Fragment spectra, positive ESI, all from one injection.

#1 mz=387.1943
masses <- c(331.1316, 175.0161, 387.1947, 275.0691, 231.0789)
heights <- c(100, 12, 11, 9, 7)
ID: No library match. Ranked ion formulas (unconfirmed): C19H32O6P+ (100% of fragment height). Mass differences fit C4H8 to 331.1316. It comes off at 4.1 min.

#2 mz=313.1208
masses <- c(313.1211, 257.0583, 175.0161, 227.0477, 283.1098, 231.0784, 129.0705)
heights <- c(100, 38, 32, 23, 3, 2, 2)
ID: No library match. Ranked ion formulas (unconfirmed): C15H22O5P+ (93% of fragment height); C16H22ClO4+ (93% of fragment height). If right, neutral C15H21O5P, [M+H]+. Under C15H22O5P+: main product ions: 283.1098 C14H20O4P+, 257.0583 C11H14O5P+, 231.0784 C10H16O4P+, 227.0477 C10H12O4P+, 175.0161 C6H8O4P+, 129.0705 C10H9+. Mass differences fit C4H8 to 257.0583. It comes off at 4.8 min.

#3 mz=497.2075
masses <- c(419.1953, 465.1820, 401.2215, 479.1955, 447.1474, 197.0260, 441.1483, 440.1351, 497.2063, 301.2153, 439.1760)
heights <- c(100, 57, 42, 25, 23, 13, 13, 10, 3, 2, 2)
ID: Best ion formula, uncertain: C25H30ClN6O3+. This scan alone may not settle the call. It comes off at 4.3 min.

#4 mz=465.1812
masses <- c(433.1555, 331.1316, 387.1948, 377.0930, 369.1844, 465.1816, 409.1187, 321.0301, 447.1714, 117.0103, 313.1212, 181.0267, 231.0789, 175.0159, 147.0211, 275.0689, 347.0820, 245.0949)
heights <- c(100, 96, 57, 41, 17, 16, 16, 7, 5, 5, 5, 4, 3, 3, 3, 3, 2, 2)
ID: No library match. Ranked ion formulas (unconfirmed): C20H35O8P2+ (100% of fragment height). If right, neutral C20H34O8P2, [M+H]+. Under C20H35O8P2+: main product ions: 447.1714 C20H33O7P2+, 433.1555 C19H31O7P2+, 409.1187 C16H27O8P2+, 377.0930 C15H23O7P2+, 369.1844 C19H30O5P+, 321.0301 C11H15O7P2+, 313.1212 C15H22O5P+, 181.0267 C5H10O5P+. Mass differences fit CH4O to 433.1555, C4H8 to 409.1187. It comes off at 4.5 min.

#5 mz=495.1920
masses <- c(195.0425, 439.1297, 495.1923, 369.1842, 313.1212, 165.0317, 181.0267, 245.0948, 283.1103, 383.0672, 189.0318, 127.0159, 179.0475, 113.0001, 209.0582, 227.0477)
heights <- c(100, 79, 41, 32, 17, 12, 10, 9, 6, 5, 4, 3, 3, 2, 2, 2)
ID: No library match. Ranked ion formulas (unconfirmed): C21H37O9P2+ (100% of fragment height). If right, neutral C21H36O9P2, [M+H]+. Under C21H37O9P2+: main product ions: 439.1297 C17H29O9P2+, 383.0672 C13H21O9P2+, 369.1842 C19H30O5P+, 313.1212 C15H22O5P+, 283.1103 C14H20O4P+, 245.0948 C11H18O4P+, 195.0425 C6H12O5P+, 189.0318 C7H10O4P+, 181.0267 C5H10O5P+, 165.0317 C5H10O4P+. Mass differences fit C4H8 to 439.1297. It comes off at 4.6 min.

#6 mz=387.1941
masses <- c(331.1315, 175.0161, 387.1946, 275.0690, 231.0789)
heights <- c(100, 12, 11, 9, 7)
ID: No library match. Ranked ion formulas (unconfirmed): C19H32O6P+ (100% of fragment height). Under C19H32O6P+: fragments: 331.1315 C15H24O6P+, 275.0690 C11H16O6P+, 231.0789 C10H16O4P+, 175.0161 C6H8O4P+. Mass differences fit C4H8 to 331.1315. It comes off at 4.2 min.

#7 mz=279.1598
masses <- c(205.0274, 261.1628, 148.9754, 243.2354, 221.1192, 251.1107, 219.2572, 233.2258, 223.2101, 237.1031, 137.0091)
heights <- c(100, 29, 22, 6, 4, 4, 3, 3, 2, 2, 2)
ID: The ion is C16H23O4+. This scan alone may not settle the call. Some main peaks are unassigned, so the spectrum may be mixed. It comes off at 4.8 min.

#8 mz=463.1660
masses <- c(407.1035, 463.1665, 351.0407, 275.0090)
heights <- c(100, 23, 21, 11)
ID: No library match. Ranked ion formulas (unconfirmed): C29H23N2O4+ (95% of fragment height). If right, neutral C29H22N2O4, [M+H]+. Mass differences fit C4H8 to 407.1035. It comes off at 4.3 min.

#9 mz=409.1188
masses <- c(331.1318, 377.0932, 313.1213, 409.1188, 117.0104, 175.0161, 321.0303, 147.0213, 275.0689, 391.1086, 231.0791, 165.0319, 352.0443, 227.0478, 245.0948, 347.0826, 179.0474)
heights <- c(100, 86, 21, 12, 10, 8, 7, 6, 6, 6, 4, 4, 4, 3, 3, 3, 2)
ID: Reads as metal adduct ion. It comes off at 4.2 min.

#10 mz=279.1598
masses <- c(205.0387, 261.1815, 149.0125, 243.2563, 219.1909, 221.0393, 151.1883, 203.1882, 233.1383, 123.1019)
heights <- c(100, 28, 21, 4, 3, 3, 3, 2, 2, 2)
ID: The ion is C16H23O4+. This scan alone may not settle the call. Some main peaks are unassigned, so the spectrum may be mixed. It comes off at 5.0 min.

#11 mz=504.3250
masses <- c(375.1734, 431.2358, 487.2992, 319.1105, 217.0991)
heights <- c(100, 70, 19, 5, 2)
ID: Best ion formula, uncertain: C29H47NO4P+. It comes off at 5.0 min.
Chance of each structure for C29H43O4P [M+NH4]+: CC(C)(C)c1cc2c(c(C(C)(C)C)c1)OP(=O)(O)Oc1c(cc(C(C)(C)C)cc1C(C)(C)C)C2: 0.47; other: 0.53
Annotated peaks: 487.2992 = C29H44O4P+ loss of NH3; 431.2358 = C25H36O4P+ loss of C4H11N; 375.1734 = C21H28O4P+; 319.1105 = C17H20O4P+

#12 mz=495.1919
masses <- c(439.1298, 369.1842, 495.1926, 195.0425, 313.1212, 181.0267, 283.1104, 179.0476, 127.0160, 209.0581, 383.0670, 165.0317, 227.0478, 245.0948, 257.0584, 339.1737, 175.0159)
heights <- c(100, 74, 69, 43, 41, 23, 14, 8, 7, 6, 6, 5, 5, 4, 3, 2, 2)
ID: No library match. Ranked ion formulas (unconfirmed): C21H37O9P2+ (100% of fragment height). If right, neutral C21H36O9P2, [M+H]+. Under C21H37O9P2+: assigned ions: 439.1298 C17H29O9P2+, 383.0670 C13H21O9P2+, 369.1842 C19H30O5P+, 313.1212 C15H22O5P+, 283.1104 C14H20O4P+, 227.0478 C10H12O4P+, 209.0581 C7H14O5P+, 195.0425 C6H12O5P+, 181.0267 C5H10O5P+, 179.0476 C6H12O4P+, 165.0317 C5H10O4P+, 127.0160 C2H8O4P+. Mass differences fit C4H8 to 439.1298. It comes off at 4.5 min.

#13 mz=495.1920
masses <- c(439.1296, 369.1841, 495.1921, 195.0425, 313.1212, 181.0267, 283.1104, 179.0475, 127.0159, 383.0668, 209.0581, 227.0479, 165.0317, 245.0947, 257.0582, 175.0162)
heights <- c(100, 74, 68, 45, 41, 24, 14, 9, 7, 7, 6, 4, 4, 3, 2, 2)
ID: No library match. Ranked ion formulas (unconfirmed): C21H37O9P2+ (100% of fragment height). If right, neutral C21H36O9P2, [M+H]+. Under C21H37O9P2+: assigned ions: 439.1296 C17H29O9P2+, 383.0668 C13H21O9P2+, 369.1841 C19H30O5P+, 313.1212 C15H22O5P+, 283.1104 C14H20O4P+, 227.0479 C10H12O4P+, 209.0581 C7H14O5P+, 195.0425 C6H12O5P+, 181.0267 C5H10O5P+, 179.0475 C6H12O4P+, 165.0317 C5H10O4P+, 127.0159 C2H8O4P+. Mass differences fit C4H8 to 439.1296. It comes off at 4.1 min.

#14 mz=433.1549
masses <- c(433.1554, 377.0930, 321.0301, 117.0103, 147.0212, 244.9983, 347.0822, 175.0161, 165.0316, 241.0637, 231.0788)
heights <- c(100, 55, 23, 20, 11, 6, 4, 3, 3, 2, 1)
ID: Best ion formula, uncertain: C19H31O7P2+. It comes off at 4.3 min.
Chance of each structure for C19H30O7P2 [M+H]+: CC(C)(C)c1ccc(OP2(=O)OCC3(COP(=O)(O)C3)CO2)c(C(C)(C)C)c1 (in silico): 0.16; other: 0.84
Annotated peaks: 433.1554 = C19H31O7P2+ (precursor); 377.0930 = C15H23O7P2+ loss of C4H8; 347.0822 = C14H21O6P2+ loss of C5H10O; 321.0301 = C11H15O7P2+; 244.9983 = C5H11O7P2+; 175.0161 = C6H8O4P+; 165.0316 = C5H10O4P+; 147.0212 = C5H8O3P+

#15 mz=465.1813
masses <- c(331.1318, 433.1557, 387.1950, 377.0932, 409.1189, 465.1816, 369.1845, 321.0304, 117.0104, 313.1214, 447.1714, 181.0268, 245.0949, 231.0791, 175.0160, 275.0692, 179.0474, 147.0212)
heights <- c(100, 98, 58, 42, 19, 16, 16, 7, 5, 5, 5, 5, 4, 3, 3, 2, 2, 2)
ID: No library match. Ranked ion formulas (unconfirmed): C20H35O8P2+ (100% of fragment height). If right, neutral C20H34O8P2, [M+H]+. Under C20H35O8P2+: peaks explained: 447.1714 C20H33O7P2+, 433.1557 C19H31O7P2+, 409.1189 C16H27O8P2+, 377.0932 C15H23O7P2+, 369.1845 C19H30O5P+, 321.0304 C11H15O7P2+, 313.1214 C15H22O5P+, 181.0268 C5H10O5P+. Mass differences fit CH4O to 433.1557, C4H8 to 409.1189. It comes off at 4.1 min.

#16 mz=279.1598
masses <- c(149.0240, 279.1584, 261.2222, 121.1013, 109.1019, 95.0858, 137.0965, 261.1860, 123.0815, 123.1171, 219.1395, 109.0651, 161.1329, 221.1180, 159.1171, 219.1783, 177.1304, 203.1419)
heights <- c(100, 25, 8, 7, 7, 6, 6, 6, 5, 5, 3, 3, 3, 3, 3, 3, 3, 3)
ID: Likely formula C16H22O4 ([M+H]+, ion C16H23O4+). It comes off at 5.0 min.
Chance of each structure for C16H22O4 [M+H]+: Dibutyl phthalate, CCCCOC(=O)c1ccccc1C(=O)OCCCC: 0.30; Diisobutyl phthalate, CC(C)COC(=O)c1ccccc1C(=O)OCC(C)C: 0.07; MEHP, CCCCC(CC)COC(=O)c1ccccc1C(=O)O: 0.05; other: 0.58
Annotated peaks: 279.1584 = C16H23O4+ (precursor); 149.0240 = C8H5O3+; 137.0965 = C9H13O+; 123.1171 = C9H15+; 123.0815 = C8H11O+; 121.1013 = C9H13+; 109.1019 = C8H13+; 95.0858 = C7H11+

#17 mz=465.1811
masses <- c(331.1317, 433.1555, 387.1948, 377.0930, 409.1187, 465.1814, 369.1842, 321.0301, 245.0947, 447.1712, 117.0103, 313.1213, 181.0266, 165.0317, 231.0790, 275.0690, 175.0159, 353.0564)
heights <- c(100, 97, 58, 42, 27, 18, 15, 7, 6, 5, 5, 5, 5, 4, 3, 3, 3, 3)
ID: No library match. Ranked ion formulas (unconfirmed): C20H35O8P2+ (100% of fragment height). If right, neutral C20H34O8P2, [M+H]+. Under C20H35O8P2+: peaks explained: 447.1712 C20H33O7P2+, 433.1555 C19H31O7P2+, 409.1187 C16H27O8P2+, 377.0930 C15H23O7P2+, 369.1842 C19H30O5P+, 321.0301 C11H15O7P2+, 313.1213 C15H22O5P+, 245.0947 C11H18O4P+, 181.0266 C5H10O5P+. Mass differences fit CH4O to 433.1555, C4H8 to 409.1187. It comes off at 4.3 min.

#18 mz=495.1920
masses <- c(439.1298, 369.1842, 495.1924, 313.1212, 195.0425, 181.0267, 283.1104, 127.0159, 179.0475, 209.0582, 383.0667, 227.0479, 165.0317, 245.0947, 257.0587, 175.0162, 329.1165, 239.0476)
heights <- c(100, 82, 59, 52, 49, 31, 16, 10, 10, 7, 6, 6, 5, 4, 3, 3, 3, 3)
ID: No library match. Ranked ion formulas (unconfirmed): C21H37O9P2+ (100% of fragment height). If right, neutral C21H36O9P2, [M+H]+. Under C21H37O9P2+: fragment formulas: 439.1298 C17H29O9P2+, 383.0667 C13H21O9P2+, 369.1842 C19H30O5P+, 313.1212 C15H22O5P+, 283.1104 C14H20O4P+, 227.0479 C10H12O4P+, 209.0582 C7H14O5P+, 195.0425 C6H12O5P+, 181.0267 C5H10O5P+, 179.0475 C6H12O4P+, 165.0317 C5H10O4P+, 127.0159 C2H8O4P+. Mass differences fit C4H8 to 439.1298. It comes off at 4.3 min.

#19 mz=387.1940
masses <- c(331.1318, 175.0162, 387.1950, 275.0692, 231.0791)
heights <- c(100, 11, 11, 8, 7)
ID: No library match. Ranked ion formulas (unconfirmed): C19H32O6P+ (100% of fragment height); C24H28NaO3+ (100% of fragment height). If right, neutral C19H31O6P, [M+H]+. Under C19H32O6P+: peaks explained: 331.1318 C15H24O6P+, 275.0692 C11H16O6P+, 231.0791 C10H16O4P+, 175.0162 C6H8O4P+. Mass differences fit C4H8 to 331.1318. It comes off at 4.7 min.

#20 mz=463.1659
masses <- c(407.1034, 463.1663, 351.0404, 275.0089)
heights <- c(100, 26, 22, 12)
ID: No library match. Ranked ion formulas (unconfirmed): C29H23N2O4+ (94% of fragment height). If right, neutral C29H22N2O4, [M+H]+. Mass differences fit C4H8 to 407.1034. It comes off at 4.2 min.

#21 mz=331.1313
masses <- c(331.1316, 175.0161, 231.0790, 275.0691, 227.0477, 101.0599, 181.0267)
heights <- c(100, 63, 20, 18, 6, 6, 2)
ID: Best ion formula, uncertain: C15H24O6P+. It comes off at 4.6 min.
Chance of each structure for C15H23O6P [M+H]+: CCCCOP(=O)(OCC1(CO)COC1)Oc1ccccc1 (in silico): 0.15; other: 0.85
Annotated peaks: 331.1316 = C15H24O6P+ (precursor); 275.0691 = C11H16O6P+ loss of C4H8; 231.0790 = C10H16O4P+; 227.0477 = C10H12O4P+; 175.0161 = C6H8O4P+; 101.0599 = C5H9O2+

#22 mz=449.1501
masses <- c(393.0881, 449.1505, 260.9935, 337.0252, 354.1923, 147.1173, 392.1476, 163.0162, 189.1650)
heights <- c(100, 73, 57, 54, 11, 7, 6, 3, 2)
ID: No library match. Formula: undetermined. Mass differences fit C4H8 to 393.0881. By mass alone: 147.1173 C11H15+. It comes off at 4.6 min.

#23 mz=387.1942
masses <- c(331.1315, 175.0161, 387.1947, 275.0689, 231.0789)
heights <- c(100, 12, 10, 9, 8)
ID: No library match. Ranked ion formulas (unconfirmed): C19H32O6P+ (100% of fragment height). Mass differences fit C4H8 to 331.1315. It comes off at 4.4 min.

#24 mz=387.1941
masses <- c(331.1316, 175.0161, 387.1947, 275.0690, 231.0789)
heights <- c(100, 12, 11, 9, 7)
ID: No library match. Ranked ion formulas (unconfirmed): C19H32O6P+ (100% of fragment height). Under C19H32O6P+: main product ions: 331.1316 C15H24O6P+, 275.0690 C11H16O6P+, 231.0789 C10H16O4P+, 175.0161 C6H8O4P+. Mass differences fit C4H8 to 331.1316. It comes off at 4.5 min.

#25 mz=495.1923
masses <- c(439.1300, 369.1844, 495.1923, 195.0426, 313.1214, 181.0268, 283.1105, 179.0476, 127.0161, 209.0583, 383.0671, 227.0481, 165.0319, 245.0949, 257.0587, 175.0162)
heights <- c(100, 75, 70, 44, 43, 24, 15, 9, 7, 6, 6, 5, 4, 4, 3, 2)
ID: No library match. Ranked ion formulas (unconfirmed): C21H37O9P2+ (100% of fragment height). If right, neutral C21H36O9P2, [M+H]+. Under C21H37O9P2+: fragments: 439.1300 C17H29O9P2+, 383.0671 C13H21O9P2+, 369.1844 C19H30O5P+, 313.1214 C15H22O5P+, 283.1105 C14H20O4P+, 227.0481 C10H12O4P+, 209.0583 C7H14O5P+, 195.0426 C6H12O5P+, 181.0268 C5H10O5P+, 179.0476 C6H12O4P+, 165.0319 C5H10O4P+, 127.0161 C2H8O4P+. Mass differences fit C4H8 to 439.1300. It comes off at 4.0 min.

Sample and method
MS platform: LTQ Velos ETD
Run type: pooled QC
Method: lipidomics LC-MS/MS positive mode
Project: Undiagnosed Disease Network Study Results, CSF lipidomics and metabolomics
